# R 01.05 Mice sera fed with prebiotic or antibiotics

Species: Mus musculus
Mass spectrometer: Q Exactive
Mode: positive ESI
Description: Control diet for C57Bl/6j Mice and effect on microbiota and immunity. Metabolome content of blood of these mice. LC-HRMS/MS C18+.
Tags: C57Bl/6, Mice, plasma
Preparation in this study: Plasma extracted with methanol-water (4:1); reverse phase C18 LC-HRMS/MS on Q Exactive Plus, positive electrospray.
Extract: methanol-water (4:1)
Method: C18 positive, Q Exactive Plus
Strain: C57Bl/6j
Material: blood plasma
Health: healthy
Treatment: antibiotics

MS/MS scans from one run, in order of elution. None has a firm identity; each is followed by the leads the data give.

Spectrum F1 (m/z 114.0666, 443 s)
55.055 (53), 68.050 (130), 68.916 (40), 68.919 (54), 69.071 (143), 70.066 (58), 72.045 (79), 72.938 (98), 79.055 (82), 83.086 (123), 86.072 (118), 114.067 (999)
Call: Ion C4H8N3O+, likely [M+H]+ of C4H7N3O; structure open.

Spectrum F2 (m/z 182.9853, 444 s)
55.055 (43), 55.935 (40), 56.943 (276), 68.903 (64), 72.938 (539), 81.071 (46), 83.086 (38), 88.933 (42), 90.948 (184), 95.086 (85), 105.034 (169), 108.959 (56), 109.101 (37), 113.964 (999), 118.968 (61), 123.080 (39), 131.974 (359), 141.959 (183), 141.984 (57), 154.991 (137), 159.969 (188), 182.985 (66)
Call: Reads as inorganic or metal-containing ion. A better scan would help confirm this. Confidence 0.78.

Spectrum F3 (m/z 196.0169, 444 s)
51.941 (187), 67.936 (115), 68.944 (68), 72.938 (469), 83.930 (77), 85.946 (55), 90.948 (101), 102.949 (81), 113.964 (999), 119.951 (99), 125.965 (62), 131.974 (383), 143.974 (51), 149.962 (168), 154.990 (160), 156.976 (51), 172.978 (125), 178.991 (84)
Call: Reads as inorganic or metal-containing ion. Confidence 0.80.
